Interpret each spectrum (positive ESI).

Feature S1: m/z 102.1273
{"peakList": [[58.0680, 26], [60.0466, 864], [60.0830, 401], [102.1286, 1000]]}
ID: Tentative composition C6H16N+. RT 274 s.

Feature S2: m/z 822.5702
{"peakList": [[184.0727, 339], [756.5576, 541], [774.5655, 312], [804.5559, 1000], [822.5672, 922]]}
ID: Likely the lipid PC 38:6;O (C46H80NO9P, [M+H]+). (p = 0.85). RT 260 s.
Fragment ions: 822.5672 C46H81NO9P+ (precursor); 804.5559 C46H79NO8P+ (loss of H2O); 184.0727 C5H15NO4P+

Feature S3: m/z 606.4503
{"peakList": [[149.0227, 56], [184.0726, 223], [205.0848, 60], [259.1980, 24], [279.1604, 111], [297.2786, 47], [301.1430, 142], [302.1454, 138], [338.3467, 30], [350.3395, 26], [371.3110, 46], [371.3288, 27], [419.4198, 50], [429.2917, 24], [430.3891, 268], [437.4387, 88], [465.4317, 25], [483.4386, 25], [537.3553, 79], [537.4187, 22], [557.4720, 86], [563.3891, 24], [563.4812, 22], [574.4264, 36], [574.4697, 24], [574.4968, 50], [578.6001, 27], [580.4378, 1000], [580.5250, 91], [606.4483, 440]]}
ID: Tentative composition C32H65NO7P+. RT 251 s.

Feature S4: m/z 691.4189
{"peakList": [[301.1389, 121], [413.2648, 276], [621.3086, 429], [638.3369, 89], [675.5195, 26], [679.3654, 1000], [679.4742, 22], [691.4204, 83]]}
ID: Ion C40H60NaO8+, likely [M+Na]+ of C40H60O8; structure open. Much of the strong signal is not assigned to this ion. RT 273 s.

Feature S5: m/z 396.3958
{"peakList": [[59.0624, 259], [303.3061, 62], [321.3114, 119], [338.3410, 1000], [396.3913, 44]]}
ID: Ranked ion formulas (unconfirmed): C24H50N3O+, score 0.24. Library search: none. RT 269 s.

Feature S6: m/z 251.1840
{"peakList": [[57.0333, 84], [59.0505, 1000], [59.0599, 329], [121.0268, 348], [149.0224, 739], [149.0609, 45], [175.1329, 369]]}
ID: Low-mass fragments fit 59.0599 C2H7N2+. Formula: undetermined. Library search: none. RT 274 s.

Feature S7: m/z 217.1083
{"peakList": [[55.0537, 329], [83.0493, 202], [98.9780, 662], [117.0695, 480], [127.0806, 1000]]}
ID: Low-mass fragments fit 83.0493 C5H7O+, 55.0537 C4H7+. Formula: undetermined. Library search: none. RT 271 s.

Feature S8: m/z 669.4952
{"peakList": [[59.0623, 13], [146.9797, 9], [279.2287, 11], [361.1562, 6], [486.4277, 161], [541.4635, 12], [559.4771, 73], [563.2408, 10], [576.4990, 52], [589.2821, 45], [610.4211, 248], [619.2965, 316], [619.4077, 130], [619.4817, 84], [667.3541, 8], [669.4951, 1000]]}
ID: Tentative composition C35H71N2NaO6P+. (p = 0.76). RT 257 s.
Fragment ions: 669.4951 C35H71N2NaO6P+ (precursor); 619.4817 C33H68N2O6P+ (loss of C2H3Na); 610.4211 C32H62NNaO6P+ (loss of C3H9N); 559.4771 C33H64N2NaO3+

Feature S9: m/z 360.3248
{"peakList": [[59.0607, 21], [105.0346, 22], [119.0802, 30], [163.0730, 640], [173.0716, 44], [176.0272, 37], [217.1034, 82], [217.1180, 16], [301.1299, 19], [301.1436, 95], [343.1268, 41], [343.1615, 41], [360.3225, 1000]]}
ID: Tentative composition C22H43NNaO+. A better scan would help confirm this. RT 271 s.

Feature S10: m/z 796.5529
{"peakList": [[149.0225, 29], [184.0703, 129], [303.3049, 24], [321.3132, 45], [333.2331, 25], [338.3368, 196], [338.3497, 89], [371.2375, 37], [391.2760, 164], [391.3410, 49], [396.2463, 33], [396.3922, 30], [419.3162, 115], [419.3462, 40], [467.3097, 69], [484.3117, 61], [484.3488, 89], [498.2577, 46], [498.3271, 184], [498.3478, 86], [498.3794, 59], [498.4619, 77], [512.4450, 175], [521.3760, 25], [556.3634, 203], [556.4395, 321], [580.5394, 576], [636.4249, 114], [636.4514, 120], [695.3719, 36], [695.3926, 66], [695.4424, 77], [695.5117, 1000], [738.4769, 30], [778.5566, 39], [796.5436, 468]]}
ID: Likely the lipid PC 36:5;O (C44H78NO9P, [M+H]+). A better scan would help confirm this. (p = 0.73). RT 270 s.
Fragment ions: 796.5436 C44H79NO9P+ (precursor); 636.4514 C37H65O6P+•; 636.4249 C32H63NO9P+; 556.3634 C26H55NO9P+; 512.4450 C34H58NO2+; 498.3794 C28H52NO6+; 498.2577 C25H41NO7P+; 467.3097 C23H48O7P+; 419.3162 C26H43O4+; 391.3410 C22H47O5+; 321.3132 C22H41O+

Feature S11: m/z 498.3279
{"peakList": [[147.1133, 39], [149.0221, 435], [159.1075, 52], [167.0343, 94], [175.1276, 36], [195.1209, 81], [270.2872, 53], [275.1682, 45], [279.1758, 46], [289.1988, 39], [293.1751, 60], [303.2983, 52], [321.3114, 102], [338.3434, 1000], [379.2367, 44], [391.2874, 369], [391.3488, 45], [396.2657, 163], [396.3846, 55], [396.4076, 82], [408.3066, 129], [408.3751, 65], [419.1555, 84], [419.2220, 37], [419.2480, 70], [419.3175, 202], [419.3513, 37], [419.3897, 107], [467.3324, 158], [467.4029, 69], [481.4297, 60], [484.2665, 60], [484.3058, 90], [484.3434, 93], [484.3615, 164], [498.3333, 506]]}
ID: Ranked ion formulas (unconfirmed): C27H48NO5S+, score 0.09. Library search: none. RT 270 s.

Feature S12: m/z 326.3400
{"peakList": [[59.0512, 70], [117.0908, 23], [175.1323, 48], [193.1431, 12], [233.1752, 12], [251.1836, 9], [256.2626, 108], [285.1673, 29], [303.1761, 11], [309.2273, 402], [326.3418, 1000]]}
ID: Ion C21H44NO+, likely [M+H]+ of C21H43NO; structure open. RT 245 s.

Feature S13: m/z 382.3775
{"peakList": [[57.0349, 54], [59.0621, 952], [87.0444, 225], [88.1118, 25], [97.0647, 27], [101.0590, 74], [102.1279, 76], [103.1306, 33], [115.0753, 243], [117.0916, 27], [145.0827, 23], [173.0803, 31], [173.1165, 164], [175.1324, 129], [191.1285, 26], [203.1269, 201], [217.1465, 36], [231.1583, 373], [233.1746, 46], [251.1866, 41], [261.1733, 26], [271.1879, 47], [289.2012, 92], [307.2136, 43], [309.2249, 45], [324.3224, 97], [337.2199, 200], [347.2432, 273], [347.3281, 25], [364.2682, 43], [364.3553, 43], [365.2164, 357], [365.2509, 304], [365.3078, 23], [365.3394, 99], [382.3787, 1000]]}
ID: Low-mass fragments fit 102.1279 C6H16N+, 87.0444 C4H7O2+. Formula: undetermined. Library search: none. RT 263 s.

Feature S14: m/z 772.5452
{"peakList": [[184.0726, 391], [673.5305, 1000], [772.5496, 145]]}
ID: A weak lead: PC 34:3;O, C42H78NO9P, [M+H]+. (p = 0.51). RT 265 s.
Fragment ions: 772.5496 C42H79NO9P+ (precursor); 673.5305 C41H71NO6+•; 184.0726 C5H15NO4P+

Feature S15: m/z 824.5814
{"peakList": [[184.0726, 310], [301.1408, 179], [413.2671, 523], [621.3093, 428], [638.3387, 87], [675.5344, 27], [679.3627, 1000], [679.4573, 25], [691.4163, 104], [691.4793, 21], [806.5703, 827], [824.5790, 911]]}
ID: Tentative composition C46H83NO9P+. Likely class: Glycerophospholipids. A better scan would help confirm this. (p = 0.79). RT 273 s.
Fragment ions: 824.5790 C46H83NO9P+ (precursor); 806.5703 C46H81NO8P+ (loss of H2O); 301.1408 C11H26O7P+; 184.0726 C5H15NO4P+

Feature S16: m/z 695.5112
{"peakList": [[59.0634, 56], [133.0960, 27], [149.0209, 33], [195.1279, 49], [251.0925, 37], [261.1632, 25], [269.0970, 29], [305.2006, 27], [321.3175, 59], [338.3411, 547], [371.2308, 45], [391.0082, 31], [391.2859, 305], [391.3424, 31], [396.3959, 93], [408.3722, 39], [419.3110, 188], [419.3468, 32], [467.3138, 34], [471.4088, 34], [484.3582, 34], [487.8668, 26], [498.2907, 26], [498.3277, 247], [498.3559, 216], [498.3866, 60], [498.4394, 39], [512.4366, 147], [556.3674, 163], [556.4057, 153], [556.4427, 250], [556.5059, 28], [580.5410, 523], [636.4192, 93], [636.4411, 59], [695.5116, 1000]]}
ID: A weak lead: SM 32:2;O2, C37H73N2O6P, [M+Na]+. (p = 0.56). RT 270 s.
Fragment ions: 695.5116 C37H73N2NaO6P+ (precursor); 556.5059 C35H67NNaO2+; 556.4057 C29H60NNaO5P+; 338.3411 C22H44NO+; 261.1632 C20H21+; 149.0209 C6H6NaO3+; 133.0960 C5H13N2O2+

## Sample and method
Method: QTOF positive mode
Run type: pooled QC
Project: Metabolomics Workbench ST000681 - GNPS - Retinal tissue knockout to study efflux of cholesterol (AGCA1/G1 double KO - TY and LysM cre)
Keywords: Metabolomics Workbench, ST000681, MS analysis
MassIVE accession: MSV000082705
